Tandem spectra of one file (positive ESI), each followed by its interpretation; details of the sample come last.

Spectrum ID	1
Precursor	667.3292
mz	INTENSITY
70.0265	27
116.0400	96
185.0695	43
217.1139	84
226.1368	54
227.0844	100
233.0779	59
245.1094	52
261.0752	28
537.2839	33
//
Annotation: No confident formula. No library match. tR 3.1 min.

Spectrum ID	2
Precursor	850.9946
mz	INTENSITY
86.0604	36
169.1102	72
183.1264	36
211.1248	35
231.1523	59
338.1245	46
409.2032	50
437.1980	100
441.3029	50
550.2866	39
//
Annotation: Low-mass fragments fit 86.0604 C4H8NO+. No confident formula. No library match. tR 3.9 min.

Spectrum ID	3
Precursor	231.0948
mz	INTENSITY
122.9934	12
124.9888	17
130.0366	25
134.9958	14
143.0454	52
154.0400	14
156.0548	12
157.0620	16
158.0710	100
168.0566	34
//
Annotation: No confident formula. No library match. tR 1.7 min.

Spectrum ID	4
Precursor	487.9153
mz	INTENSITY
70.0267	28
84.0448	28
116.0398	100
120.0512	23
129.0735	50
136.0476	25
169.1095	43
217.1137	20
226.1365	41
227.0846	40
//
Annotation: Low-mass fragments fit 84.0448 C4H6NO+. Often a marker: 84.0448 (glutamate or glutamine fragment); isomers are possible. No confident formula. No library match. tR 3.0 min.

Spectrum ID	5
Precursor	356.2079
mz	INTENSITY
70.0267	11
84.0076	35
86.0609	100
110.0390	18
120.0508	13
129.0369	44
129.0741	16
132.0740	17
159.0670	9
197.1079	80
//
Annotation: Low-mass fragments fit 159.0670 C8H7N4+, 84.0076 C3H2NO2+. No confident formula. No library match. tR 3.1 min.

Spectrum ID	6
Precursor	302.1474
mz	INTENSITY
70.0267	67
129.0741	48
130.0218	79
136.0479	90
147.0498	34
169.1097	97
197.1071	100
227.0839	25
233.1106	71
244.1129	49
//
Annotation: No confident formula. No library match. tR 2.5 min.

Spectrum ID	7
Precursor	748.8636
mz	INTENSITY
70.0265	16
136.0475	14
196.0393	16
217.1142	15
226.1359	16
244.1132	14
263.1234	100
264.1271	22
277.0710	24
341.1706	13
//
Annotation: No confident formula. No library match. tR 3.2 min.

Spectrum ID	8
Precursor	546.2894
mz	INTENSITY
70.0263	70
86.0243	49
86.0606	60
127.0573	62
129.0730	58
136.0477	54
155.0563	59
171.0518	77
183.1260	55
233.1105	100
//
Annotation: No confident formula. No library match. tR 2.7 min.

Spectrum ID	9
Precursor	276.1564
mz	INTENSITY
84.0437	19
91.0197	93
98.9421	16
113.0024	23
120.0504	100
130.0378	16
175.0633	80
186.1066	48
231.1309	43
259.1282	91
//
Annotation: No confident formula. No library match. tR 0.8 min.

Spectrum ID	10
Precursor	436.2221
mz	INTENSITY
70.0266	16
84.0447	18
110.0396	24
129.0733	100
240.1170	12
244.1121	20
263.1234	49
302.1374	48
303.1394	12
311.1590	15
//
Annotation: Low-mass fragments fit 84.0447 C4H6NO+. Often a marker: 84.0447 (glutamate or glutamine fragment); isomers are possible. No confident formula. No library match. tR 2.8 min.

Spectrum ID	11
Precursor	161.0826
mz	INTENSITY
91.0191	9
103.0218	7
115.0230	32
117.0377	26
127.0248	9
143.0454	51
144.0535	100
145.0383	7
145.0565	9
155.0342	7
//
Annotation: No confident formula. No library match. tR 1.3 min.

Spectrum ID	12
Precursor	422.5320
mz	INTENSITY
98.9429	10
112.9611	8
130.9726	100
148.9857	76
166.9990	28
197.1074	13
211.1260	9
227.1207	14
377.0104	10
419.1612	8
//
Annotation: Reads as inorganic or metal-containing ion. tR 2.1 min.

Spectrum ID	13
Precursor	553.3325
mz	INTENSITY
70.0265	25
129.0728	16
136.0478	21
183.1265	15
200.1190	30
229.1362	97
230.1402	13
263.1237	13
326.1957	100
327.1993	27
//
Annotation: No confident formula. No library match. tR 3.1 min.

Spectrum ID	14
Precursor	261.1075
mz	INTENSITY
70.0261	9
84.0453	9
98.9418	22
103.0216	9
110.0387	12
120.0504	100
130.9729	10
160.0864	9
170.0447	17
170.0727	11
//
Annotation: Neutral losses: C3H9NO2 to 170.0447. Low-mass fragments fit 170.0447 C7H8NO4+, 160.0864 C9H10N3+. No confident formula. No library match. tR 2.5 min.

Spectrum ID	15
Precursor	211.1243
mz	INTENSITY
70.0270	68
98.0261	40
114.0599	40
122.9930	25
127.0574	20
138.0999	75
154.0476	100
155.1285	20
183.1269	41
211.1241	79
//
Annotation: No confident formula. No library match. tR 1.9 min.

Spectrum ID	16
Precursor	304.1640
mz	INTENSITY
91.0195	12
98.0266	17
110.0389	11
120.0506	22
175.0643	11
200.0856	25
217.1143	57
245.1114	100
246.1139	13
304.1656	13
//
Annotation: Probably not a sample metabolite as such: magnesium adduct ion, MgC14H29O3Cl+. tR 1.0 min.

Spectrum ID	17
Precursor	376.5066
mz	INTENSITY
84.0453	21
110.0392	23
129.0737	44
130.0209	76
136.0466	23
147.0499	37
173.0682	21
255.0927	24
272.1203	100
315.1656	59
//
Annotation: Reads as inorganic or metal-containing ion. A better scan would help confirm this. tR 2.4 min.

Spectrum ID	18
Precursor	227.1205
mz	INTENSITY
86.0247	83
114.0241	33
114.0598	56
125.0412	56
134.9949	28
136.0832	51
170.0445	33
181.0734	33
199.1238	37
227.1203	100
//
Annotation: No confident formula. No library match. tR 2.0 min.

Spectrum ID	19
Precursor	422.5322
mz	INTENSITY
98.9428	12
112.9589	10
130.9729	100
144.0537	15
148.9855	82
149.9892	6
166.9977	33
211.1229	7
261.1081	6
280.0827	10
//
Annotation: Reads as inorganic or metal-containing ion. tR 1.5 min.

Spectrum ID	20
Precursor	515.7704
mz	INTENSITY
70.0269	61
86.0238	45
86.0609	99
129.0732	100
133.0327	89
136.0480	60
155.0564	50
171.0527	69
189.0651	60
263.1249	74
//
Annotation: Low-mass fragments fit 86.0238 C3H4NO2+. No confident formula. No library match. tR 2.8 min.

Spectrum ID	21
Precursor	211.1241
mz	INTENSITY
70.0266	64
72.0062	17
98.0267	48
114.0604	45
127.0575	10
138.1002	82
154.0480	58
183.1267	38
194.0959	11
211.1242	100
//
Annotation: No confident formula. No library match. tR 2.7 min.

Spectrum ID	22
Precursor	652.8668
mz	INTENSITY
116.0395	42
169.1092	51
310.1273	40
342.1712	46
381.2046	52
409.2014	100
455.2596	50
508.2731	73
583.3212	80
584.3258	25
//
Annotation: No confident formula. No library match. tR 3.7 min.

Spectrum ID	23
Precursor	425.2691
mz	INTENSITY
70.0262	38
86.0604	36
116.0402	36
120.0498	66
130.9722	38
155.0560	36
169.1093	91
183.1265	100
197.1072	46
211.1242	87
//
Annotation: Low-mass fragments fit 86.0604 C4H8NO+. No confident formula. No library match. tR 2.9 min.

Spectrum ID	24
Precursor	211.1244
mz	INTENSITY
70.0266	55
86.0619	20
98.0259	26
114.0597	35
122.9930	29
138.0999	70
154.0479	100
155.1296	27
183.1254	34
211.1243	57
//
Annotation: No confident formula. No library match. tR 0.7 min.

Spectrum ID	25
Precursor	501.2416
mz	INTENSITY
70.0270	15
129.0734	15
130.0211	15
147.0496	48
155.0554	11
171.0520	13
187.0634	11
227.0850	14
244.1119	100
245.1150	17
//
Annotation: No confident formula. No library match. tR 2.5 min.

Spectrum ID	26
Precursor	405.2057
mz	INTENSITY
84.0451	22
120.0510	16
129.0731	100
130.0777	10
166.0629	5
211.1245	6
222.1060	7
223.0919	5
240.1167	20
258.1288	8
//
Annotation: Probably not a sample metabolite as such: magnesium adduct ion, MgC14H34N2O8Na+. tR 2.2 min.

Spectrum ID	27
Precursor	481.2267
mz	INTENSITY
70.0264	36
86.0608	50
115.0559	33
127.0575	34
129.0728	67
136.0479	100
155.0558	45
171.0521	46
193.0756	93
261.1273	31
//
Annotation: No confident formula. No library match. tR 2.5 min.

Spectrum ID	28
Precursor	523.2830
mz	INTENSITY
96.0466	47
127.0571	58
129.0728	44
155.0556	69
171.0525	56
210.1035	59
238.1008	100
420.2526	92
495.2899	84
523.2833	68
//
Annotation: No confident formula. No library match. tR 2.4 min.

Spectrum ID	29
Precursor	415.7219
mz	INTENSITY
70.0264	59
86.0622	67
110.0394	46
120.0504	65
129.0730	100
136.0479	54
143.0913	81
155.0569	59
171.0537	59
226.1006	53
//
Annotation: No confident formula. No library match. tR 2.4 min.

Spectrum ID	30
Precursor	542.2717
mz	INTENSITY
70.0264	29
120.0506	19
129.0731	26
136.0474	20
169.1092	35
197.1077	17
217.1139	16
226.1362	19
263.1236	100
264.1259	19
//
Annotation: No confident formula. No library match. tR 3.1 min.

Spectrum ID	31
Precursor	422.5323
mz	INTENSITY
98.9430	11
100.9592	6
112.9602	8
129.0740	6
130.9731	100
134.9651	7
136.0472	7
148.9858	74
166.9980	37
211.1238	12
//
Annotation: Reads as inorganic or metal-containing ion. tR 0.7 min.

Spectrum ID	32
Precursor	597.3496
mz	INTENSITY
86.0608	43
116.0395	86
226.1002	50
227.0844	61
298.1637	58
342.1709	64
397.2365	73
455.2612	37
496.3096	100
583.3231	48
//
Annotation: No confident formula. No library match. tR 3.5 min.

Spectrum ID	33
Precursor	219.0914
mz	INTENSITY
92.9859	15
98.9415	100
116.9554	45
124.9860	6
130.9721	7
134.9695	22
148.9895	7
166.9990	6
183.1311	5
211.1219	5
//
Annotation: Reads as inorganic or metal-containing ion. tR 1.8 min.

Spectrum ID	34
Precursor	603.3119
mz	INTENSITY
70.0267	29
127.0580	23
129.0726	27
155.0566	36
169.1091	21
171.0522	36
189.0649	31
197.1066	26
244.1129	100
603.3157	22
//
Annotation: No confident formula. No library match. tR 2.5 min.

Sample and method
Organism: Staphylococcus sp.
Acquired on: impact HD
Study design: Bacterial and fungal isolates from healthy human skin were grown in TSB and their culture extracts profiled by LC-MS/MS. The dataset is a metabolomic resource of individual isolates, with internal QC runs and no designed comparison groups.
Run details: setting: human skin isolate; medium: TSB; extract: SPE HLB, 100% MeOH elution; material: culture extract of skin isolate
Study: Human Skin Microbiome Isolates
Accession: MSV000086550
